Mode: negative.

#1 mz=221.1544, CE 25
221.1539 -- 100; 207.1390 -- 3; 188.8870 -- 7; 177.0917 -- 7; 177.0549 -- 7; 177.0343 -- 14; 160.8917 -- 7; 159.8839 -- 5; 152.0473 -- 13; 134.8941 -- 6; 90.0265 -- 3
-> Ion formula C14H21O2-; adduct and structure open. May be an in-source fragment. The spectrum may be mixed. RT = 895 s

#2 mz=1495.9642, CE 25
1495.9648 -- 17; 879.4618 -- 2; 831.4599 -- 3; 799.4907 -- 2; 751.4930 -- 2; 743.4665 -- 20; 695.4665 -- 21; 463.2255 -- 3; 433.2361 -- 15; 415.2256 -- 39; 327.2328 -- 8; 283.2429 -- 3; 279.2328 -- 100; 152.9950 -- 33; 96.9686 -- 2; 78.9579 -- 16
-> Likely formula C85H142O17P2 ([M-H]-, ion C85H141O17P2-). Estimated probability 0.77. RT = 892 s.
Peak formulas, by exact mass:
- 1495.9648 C85H141O17P2- (precursor)
- 433.2361 C21H38O7P-
- 415.2256 C21H36O6P-
- 327.2328 C22H31O2-
- 279.2328 C18H31O2-
- 152.9950 C3H6O5P-

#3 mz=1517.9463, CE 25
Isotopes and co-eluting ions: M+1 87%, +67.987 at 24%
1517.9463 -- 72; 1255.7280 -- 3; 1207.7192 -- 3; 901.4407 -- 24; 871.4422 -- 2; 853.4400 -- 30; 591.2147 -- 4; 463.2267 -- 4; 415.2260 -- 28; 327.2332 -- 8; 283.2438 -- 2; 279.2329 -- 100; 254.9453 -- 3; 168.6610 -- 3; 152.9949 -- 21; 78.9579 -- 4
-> Likely the lipid CL 76:12 (C85H142O17P2, [M+Na-2H]-). Another ion of the same compound would help confirm this. Estimated probability 0.72. RT = 892 s.
Peak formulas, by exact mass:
- 1517.9463 C85H140NaO17P2- (precursor)
- 327.2332 C22H31O2-
- 279.2329 C18H31O2-

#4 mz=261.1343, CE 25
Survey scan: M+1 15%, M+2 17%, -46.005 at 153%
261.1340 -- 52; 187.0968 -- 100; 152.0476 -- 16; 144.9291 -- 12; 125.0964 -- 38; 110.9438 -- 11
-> Ion formula probably C12H21O6-. Estimated probability 0.74. RT = 890 s.
Peak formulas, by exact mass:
- 261.1340 C12H21O6- (precursor)
- 187.0968 C9H15O4- (loss of C3H6O2)
- 125.0964 C8H13O-

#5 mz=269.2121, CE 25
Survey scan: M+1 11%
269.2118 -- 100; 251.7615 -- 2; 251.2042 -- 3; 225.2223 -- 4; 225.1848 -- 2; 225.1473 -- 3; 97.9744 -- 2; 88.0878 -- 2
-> Ion formula probably C16H29O3-. RT = 895 s

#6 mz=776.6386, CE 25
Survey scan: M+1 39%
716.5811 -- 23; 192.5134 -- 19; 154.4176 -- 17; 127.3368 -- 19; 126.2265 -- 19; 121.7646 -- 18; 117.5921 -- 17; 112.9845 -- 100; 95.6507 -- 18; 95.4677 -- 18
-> Ion formula probably C45H87NNaO7-. Another ion of the same compound would help confirm this. Some main peaks are unassigned, so the spectrum may be mixed. RT = 890 s

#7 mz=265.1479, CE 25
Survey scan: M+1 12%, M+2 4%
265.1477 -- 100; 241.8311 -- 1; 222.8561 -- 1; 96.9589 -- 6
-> Ion formula probably C12H25O4S-. RT = 892 s

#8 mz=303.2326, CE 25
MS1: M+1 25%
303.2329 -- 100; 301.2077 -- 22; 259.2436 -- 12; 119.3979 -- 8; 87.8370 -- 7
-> Ion formula probably C20H31O2-. A better scan would help confirm this. RT = 891 s

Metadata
Organism or sample type: Mus musculus
Instrument: Thermo Q Exactive Plus Orbitrap
Treatment: 24 h fasting then N-acetylcysteine
Method: negative mode, reversed phase C18
Time: 3 h NAC
Genotype: wild type
Material: liver
Study: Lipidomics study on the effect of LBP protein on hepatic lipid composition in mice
